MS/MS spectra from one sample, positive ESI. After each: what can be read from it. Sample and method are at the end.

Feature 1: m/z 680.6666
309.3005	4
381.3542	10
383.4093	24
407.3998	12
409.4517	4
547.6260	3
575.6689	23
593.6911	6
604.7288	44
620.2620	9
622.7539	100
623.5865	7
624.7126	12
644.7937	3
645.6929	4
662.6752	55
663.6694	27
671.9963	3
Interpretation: Reads as inorganic or metal-containing ion. RT = 63.9 min

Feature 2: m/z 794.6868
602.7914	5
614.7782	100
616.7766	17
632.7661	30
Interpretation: Composition C48H92NO7+; not identified further. This scan alone may not settle the call. Some main peaks are unassigned, so the spectrum may be mixed. RT = 63.4 min

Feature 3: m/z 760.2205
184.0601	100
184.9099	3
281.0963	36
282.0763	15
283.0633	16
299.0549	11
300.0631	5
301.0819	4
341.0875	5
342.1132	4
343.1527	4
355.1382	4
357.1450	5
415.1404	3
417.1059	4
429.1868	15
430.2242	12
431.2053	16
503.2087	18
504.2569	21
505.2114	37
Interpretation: Reads as siloxane background ion. This scan alone may not settle the call. RT = 63.4 min

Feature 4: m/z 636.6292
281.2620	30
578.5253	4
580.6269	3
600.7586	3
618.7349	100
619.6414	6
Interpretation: Ion formula probably C41H82NO3+. Some main peaks are unassigned, so the spectrum may be mixed. RT = 64.8 min

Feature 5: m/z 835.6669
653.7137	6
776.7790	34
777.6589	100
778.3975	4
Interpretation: [M+Na]+ of SM 42:2;O2, C47H93N2O6P. This scan alone may not settle the call. RT = 64.1 min.
Peaks:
m/z 777.6589 C45H91N2NaO4P+ (loss of C2H2O2)

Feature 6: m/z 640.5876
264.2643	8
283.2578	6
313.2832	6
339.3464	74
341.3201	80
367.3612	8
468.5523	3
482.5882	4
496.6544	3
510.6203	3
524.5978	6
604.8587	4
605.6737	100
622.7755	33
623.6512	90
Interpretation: Ion formula probably C39H78NO5+. Some main peaks are unassigned, so the spectrum may be mixed. RT = 63.5 min

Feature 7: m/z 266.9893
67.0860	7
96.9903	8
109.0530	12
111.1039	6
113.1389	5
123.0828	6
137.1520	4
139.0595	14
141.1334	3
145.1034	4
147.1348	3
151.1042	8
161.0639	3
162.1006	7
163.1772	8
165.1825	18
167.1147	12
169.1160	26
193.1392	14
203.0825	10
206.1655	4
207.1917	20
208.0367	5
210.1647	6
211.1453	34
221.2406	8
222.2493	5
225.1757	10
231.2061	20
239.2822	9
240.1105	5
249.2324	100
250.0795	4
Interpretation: Reads as inorganic or metal-containing ion. This scan alone may not settle the call. RT = 64.5 min

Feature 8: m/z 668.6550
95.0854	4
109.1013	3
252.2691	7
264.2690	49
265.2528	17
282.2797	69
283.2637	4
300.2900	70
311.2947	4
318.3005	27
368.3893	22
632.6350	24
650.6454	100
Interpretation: Probably Cer 42:0;O3, C42H85NO4, as [M+H]+. RT = 64.7 min.
Peaks:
m/z 252.2691 C17H34N+
m/z 264.2690 C18H34N+
m/z 265.2528 C18H33O+
m/z 282.2797 C18H36NO+
m/z 283.2637 C18H35O2+
m/z 300.2900 C18H38NO2+
m/z 318.3005 C18H40NO3+
m/z 368.3893 C24H50NO+
m/z 632.6350 C42H82NO2+ (loss of 2 H2O)
m/z 650.6454 C42H84NO3+ (loss of H2O)

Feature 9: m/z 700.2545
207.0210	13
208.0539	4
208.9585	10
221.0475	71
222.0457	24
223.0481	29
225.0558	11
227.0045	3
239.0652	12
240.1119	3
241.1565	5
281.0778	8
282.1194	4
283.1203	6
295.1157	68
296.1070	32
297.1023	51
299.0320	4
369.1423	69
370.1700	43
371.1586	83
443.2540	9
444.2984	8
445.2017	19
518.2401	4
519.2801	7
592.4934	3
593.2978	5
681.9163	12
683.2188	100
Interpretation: Reads as siloxane background ion. This scan alone may not settle the call. RT = 63.8 min

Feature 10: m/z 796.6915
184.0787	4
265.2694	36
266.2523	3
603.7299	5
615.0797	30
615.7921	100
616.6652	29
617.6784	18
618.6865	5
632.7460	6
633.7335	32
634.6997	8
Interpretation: Ion formula probably C48H92NO7+. The selected precursor is its M+2 isotope peak. RT = 63.5 min

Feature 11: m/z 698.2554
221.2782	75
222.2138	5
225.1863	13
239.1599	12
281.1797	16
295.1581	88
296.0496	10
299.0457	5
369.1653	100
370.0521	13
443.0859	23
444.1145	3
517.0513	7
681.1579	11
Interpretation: Reads as siloxane background ion. This scan alone may not settle the call. RT = 63.7 min

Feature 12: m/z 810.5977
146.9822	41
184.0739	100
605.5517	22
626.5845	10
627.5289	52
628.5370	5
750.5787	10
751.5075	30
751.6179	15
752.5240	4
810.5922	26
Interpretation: No formula scored well. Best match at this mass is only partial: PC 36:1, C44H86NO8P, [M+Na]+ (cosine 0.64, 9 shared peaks). RT = 63.7 min

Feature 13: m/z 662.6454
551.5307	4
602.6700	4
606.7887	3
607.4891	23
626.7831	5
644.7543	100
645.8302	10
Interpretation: Reads as inorganic or metal-containing ion. RT = 64.8 min

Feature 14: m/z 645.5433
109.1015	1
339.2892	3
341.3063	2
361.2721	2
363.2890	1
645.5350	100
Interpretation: Low-mass fragments fit 109.1015 C8H13+. Ranked ion formulas (unconfirmed): C39H74NaO5+ 0.15. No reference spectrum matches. RT = 63.7 min

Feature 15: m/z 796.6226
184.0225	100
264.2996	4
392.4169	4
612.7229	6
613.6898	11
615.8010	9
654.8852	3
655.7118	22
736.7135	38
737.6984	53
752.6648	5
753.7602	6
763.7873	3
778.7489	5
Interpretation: Ion formula probably C46H87NO7P+. This scan alone may not settle the call. Some main peaks are unassigned, so the spectrum may be mixed. RT = 64.7 min

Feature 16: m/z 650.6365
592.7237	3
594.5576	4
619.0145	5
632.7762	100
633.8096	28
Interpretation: Reads as inorganic or metal-containing ion. RT = 64.0 min

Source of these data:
Species: Homo sapiens
Instrument: LTQ Orbitrap Velos
This injection: time: 24 h; method: lipidomics LC-MS/MS, positive mode, HSS T3, LTQ Orbitrap Velos; material: primary lung fibroblasts; treatment: icMERS-CoV infection
Project: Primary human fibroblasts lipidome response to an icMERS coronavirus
